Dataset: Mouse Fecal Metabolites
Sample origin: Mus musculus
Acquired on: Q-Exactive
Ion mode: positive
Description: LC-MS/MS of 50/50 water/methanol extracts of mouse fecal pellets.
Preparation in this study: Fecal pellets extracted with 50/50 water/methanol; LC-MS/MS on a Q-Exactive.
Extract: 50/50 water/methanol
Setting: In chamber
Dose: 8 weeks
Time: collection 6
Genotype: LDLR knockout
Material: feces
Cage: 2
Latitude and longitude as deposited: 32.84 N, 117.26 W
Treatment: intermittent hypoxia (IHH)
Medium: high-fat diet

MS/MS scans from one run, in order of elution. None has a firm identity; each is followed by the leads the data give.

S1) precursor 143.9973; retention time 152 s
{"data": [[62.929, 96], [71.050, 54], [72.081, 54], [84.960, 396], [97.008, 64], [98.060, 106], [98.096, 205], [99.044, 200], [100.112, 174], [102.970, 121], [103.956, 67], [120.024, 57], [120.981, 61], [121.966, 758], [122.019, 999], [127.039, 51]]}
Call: Likely inorganic or metal-containing ion. A better scan would help confirm this.

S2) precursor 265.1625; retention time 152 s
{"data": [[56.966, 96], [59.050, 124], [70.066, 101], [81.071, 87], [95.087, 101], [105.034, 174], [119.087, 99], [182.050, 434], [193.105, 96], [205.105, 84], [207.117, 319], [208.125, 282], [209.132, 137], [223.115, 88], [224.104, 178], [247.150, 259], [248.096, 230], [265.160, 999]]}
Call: Mass differences fit C3H6 to 223.115. Small ions: 95.087 C7H11+, 81.071 C6H9+, 70.066 C4H8N+, 59.050 C3H7O+. Often a marker: 70.066 (proline immonium); isomers are possible.

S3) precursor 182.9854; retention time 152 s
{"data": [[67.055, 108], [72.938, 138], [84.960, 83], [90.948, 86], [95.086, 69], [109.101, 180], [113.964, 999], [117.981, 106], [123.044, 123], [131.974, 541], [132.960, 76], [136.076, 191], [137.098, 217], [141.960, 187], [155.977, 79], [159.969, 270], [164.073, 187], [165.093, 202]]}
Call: Likely iron adduct ion: FeC5H7N2O2+. A better scan would help confirm this.

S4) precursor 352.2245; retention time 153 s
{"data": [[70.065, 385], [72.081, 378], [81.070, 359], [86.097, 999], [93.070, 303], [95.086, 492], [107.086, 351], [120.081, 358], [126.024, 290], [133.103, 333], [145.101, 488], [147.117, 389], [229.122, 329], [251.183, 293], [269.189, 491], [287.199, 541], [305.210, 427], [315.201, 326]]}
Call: Small ions: 147.117 C11H15+, 145.101 C11H13+, 120.081 C8H10N+, 107.086 C8H11+, 95.086 C7H11+, 93.070 C7H9+, 86.097 C5H12N+, 81.070 C6H9+, 72.081 C4H10N+, 70.065 C4H8N+. Often a marker: 120.081 (phenylalanine immonium), 86.097 (leucine or isoleucine immonium), 70.065 (proline immonium); isomers are possible. Candidate ion formulas, none certain: C16H35NO5P+, score 0.17.

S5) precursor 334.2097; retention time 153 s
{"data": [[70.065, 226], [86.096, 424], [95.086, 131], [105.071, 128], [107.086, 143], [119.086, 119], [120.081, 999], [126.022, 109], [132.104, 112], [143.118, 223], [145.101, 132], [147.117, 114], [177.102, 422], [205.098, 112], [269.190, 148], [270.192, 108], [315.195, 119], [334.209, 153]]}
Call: Small ions: 147.117 C11H15+, 120.081 C8H10N+, 119.086 C9H11+, 107.086 C8H11+, 105.071 C8H9+, 95.086 C7H11+, 86.096 C5H12N+, 70.065 C4H8N+. Often a marker: 120.081 (phenylalanine immonium), 86.096 (leucine or isoleucine immonium), 70.065 (proline immonium); isomers are possible.

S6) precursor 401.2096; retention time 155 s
{"data": [[70.066, 221, "C4H8N+"], [72.082, 999, "C4H10N+"], [86.098, 619, "C5H12N+"], [107.051, 247], [123.046, 177], [143.120, 154], [149.062, 89], [165.058, 100, "C12H7N+•"], [171.116, 111, "C13H15+"], [220.137, 637], [221.137, 90], [231.171, 96, "C11H23N2O3+"], [236.132, 570, "C16H16N2+•"], [237.136, 109], [237.164, 485, "C18H21+"], [253.159, 496, "C18H21O+"], [254.164, 92], [401.209, 485, "C22H29N2O5+ precursor"]]}
Call: Ion C22H29N2O5+, likely [M+H]+ of C22H28N2O5; structure open.
Candidates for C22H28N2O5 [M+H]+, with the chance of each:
22% O=C(CCc1ccc(O)cc1)NCCCCNC(=O)CCc1ccc(O)c(O)c1 (in silico)
78% other

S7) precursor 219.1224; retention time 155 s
{"data": [[55.055, 54, "C4H7+"], [56.966, 111], [67.055, 260, "C5H7+"], [72.081, 81], [91.055, 92, "C7H7+"], [93.071, 120, "C7H9+"], [95.087, 98, "C7H11+"], [105.070, 80, "C8H9+"], [109.030, 105], [109.101, 837, "C8H13+"], [119.087, 190], [147.117, 215], [155.109, 415], [161.062, 126], [173.117, 999, "C9H17O3+"], [174.123, 138], [191.144, 65], [192.051, 140]]}
Call: Tentatively 2-Hydroxydecanedioic acid, O=C(O)CCCCCCCC(O)C(=O)O (C10H18O5, [M+H]+). A better scan would help confirm this.
Candidates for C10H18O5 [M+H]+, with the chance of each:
51% 2-Hydroxydecanedioic acid, O=C(O)CCCCCCCC(O)C(=O)O
49% other

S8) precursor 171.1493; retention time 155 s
{"data": [[55.055, 85, "C4H7+"], [67.054, 228, "C5H7+"], [72.045, 525, "C3H6NO+"], [81.071, 55, "C6H9+"], [83.086, 176, "C6H11+"], [86.097, 38, "C5H12N+"], [89.071, 886, "C3H9N2O+"], [107.952, 55], [109.101, 286, "C8H13+"], [119.086, 36], [122.019, 204], [125.962, 69], [130.967, 129], [132.004, 78], [148.977, 296], [150.014, 339], [171.149, 999, "C9H19N2O+ precursor"]]}
Call: Tentatively 3-Cyclohexyl-1,1-dimethylurea, CN(C)C(=O)NC1CCCCC1 (C9H18N2O, [M+H]+).
Candidates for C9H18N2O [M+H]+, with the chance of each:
61% 3-Cyclohexyl-1,1-dimethylurea, CN(C)C(=O)NC1CCCCC1
39% other

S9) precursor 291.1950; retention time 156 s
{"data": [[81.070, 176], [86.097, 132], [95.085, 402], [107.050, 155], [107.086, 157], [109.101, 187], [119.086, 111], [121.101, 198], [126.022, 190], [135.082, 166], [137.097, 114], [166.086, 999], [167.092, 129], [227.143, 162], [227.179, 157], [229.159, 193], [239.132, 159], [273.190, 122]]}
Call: Mass differences fit CH2O2 + H2O to 227.179. Small ions: 137.097 C9H13O+, 121.101 C9H13+, 119.086 C9H11+, 109.101 C8H13+, 107.086 C8H11+, 95.085 C7H11+, 86.097 C5H12N+, 81.070 C6H9+.

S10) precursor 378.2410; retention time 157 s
{"data": [[70.066, 148, "C4H8N+"], [72.082, 365, "C4H10N+"], [86.096, 999, "C5H12N+"], [87.101, 61], [95.086, 64, "C7H11+"], [120.081, 589, "C8H10N+"], [126.022, 90], [166.086, 53, "C9H12NO2+"], [185.165, 473, "C10H21N2O+"], [186.171, 66], [187.145, 55, "C9H19N2O2+"], [213.160, 166, "C11H21N2O2+"], [219.151, 106], [233.165, 261, "C14H21N2O+"], [235.148, 115, "C18H19+"], [261.159, 54, "C15H21N2O2+"], [281.153, 253, "C19H21O2+"], [327.158, 117]]}
Call: Tentatively Val-Ile-Phe, CCC(C)C(NC(=O)C(N)C(C)C)C(=O)NC(Cc1ccccc1)C(=O)O or a related isomer (C20H31N3O4, [M+H]+). Likely class: Polypeptides.
Candidates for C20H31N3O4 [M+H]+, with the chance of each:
19% Val-Leu-Phe, CC(C)CC(NC(=O)C(N)C(C)C)C(=O)NC(Cc1ccccc1)C(=O)O
8% Val-Ile-Phe, CCC(C)C(NC(=O)C(N)C(C)C)C(=O)NC(Cc1ccccc1)C(=O)O
73% other

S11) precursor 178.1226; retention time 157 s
{"data": [[58.066, 206, "C3H8N+"], [88.022, 65], [91.054, 141, "C7H7+"], [105.071, 30, "C8H9+"], [119.049, 491, "C8H7O+"], [119.087, 35], [120.054, 47], [120.082, 28], [121.066, 39], [133.103, 36], [147.046, 30], [155.977, 41], [161.098, 32], [178.123, 999, "C11H16NO+ precursor"]]}
Call: Ion C11H16NO+, likely [M+H]+ of C11H15NO; structure open. A better scan would help confirm this.

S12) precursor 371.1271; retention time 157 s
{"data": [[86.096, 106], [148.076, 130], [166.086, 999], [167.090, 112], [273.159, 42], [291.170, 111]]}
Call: Mass differences fit SO3 to 291.170. Small ions: 86.096 C5H12N+. Candidate ion formulas, none certain: C16H23N2O6S+, score 0.19.

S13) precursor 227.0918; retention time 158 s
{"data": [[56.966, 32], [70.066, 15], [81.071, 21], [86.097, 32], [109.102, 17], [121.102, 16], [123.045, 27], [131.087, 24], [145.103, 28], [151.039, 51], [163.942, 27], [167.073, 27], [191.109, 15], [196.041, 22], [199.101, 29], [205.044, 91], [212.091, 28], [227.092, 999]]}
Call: Small ions: 123.045 C7H7O2+, 121.102 C9H13+, 109.102 C8H13+, 81.071 C6H9+, 70.066 C4H8N+. Often a marker: 70.066 (proline immonium); isomers are possible.

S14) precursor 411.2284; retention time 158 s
{"data": [[107.049, 185, "C7H7O+"], [108.081, 59, "C7H10N+"], [138.092, 528, "C8H12NO+"], [139.095, 48], [168.102, 274, "C9H14NO2+"], [180.102, 999, "C10H14NO2+"], [181.105, 113], [214.123, 50, "C14H16NO+"], [274.143, 470, "C16H20NO3+"], [275.147, 101], [305.185, 47, "C17H25N2O3+"]]}
Call: Ion C24H31N2O4+, likely [M+H]+ of C24H30N2O4; structure open.

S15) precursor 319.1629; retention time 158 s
{"data": [[86.097, 90, "C5H12N+"], [120.081, 90, "C8H10N+"], [123.044, 83, "C7H7O2+"], [124.076, 159, "C7H10NO+"], [126.022, 86], [150.091, 109, "C9H12NO+"], [164.070, 118, "C9H10NO2+"], [195.089, 127, "C10H13NO3+•"], [196.097, 117, "C10H14NO3+"], [246.136, 209, "C14H18N2O2+•"], [247.143, 155, "C14H19N2O2+"], [257.165, 805, "C16H21N2O+"], [258.168, 180], [283.148, 213], [301.159, 926], [302.159, 194], [303.195, 112], [319.164, 999, "C17H23N2O4+ precursor"]]}
Call: Best ion formula, uncertain: C17H23N2O4+.
